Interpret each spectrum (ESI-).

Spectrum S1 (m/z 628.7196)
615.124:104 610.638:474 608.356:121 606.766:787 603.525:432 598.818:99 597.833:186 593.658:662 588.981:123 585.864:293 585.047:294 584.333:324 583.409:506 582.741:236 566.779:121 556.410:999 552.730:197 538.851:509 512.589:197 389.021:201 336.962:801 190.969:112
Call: Likely inorganic or metal-containing ion. (p = 0.65). RT 105.9 min. CE 35.

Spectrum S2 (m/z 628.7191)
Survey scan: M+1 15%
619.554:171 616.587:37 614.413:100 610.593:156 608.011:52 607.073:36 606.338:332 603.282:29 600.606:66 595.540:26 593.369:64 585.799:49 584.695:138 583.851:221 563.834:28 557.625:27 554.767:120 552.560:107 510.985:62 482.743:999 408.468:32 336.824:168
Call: Likely inorganic or metal-containing ion. (p = 0.65). RT 105.9 min. CE 35.

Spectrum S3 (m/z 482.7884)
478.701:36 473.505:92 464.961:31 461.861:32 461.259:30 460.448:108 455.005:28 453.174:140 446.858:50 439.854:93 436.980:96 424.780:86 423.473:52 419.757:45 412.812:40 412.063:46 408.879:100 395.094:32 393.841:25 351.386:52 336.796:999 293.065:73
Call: Likely inorganic or metal-containing ion. (p = 0.65) The spectrum may be mixed. RT 105.9 min. CE 35.

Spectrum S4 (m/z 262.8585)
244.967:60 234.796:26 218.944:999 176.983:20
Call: Likely inorganic or metal-containing ion. (p = 0.65). RT 105.5 min. CE 35.

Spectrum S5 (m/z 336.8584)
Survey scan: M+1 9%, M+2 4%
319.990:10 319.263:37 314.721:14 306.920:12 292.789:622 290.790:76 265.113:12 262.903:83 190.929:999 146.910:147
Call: Likely inorganic or metal-containing ion. This scan alone may not settle the call. (p = 0.78). RT 105.8 min. CE 35.

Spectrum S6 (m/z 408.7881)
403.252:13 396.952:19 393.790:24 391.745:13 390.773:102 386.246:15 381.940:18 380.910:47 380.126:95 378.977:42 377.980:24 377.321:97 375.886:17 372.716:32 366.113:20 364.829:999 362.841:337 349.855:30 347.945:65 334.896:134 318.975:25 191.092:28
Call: Likely inorganic or metal-containing ion. (p = 0.65). RT 105.6 min. CE 35.

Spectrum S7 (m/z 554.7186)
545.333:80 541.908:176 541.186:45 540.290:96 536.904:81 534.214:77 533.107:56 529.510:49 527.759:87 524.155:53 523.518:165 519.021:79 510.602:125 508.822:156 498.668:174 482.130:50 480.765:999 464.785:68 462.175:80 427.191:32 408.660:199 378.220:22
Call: Likely inorganic or metal-containing ion. (p = 0.65). RT 105.6 min. CE 35.

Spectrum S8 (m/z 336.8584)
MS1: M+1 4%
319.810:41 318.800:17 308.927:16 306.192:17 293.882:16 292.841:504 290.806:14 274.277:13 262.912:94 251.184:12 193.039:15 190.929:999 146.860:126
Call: Likely inorganic or metal-containing ion. (p = 0.65). RT 105.9 min. CE 35.

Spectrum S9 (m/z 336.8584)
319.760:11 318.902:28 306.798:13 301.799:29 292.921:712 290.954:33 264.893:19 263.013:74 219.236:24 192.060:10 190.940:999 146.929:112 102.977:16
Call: Likely inorganic or metal-containing ion. (p = 0.65). RT 106.4 min. CE 35.

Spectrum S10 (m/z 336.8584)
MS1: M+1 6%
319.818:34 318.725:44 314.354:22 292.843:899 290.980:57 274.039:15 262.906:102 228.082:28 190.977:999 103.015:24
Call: Likely inorganic or metal-containing ion. (p = 0.65). RT 106.5 min. CE 35.

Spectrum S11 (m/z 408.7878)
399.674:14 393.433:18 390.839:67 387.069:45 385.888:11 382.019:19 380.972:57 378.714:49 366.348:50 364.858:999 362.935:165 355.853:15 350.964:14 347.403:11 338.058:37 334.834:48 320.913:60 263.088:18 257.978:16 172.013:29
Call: Likely inorganic or metal-containing ion. (p = 0.65). RT 105.5 min. CE 35.

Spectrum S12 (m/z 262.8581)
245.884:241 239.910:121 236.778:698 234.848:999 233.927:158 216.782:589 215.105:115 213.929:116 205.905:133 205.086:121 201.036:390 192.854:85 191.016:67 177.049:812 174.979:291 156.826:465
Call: Likely inorganic or metal-containing ion. (p = 0.65) The spectrum may be mixed. RT 105.6 min. CE 35.

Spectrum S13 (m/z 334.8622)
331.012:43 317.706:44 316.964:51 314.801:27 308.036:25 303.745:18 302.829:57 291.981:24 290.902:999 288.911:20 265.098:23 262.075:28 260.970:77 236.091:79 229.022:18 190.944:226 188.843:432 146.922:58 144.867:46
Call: Likely inorganic or metal-containing ion. (p = 0.65). RT 106.0 min. CE 35.

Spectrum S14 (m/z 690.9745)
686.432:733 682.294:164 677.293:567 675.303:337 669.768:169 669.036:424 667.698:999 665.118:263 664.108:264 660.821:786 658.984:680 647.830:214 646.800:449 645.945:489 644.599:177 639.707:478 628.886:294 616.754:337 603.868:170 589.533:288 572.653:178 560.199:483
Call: Likely inorganic or metal-containing ion. (p = 0.65) The spectrum may be mixed. RT 105.5 min. CE 35.

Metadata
Listed for the study as a whole: Petroselinum crispum, blank sample
Acquired on: LTQ-FT (Thermo Fisher Scientific)
Run details: cultivar: Paramount; treatment: cultivation shelf grown, 15N labeled; tissue: shoot
Project: LC-MS analysis of parsley
Accession: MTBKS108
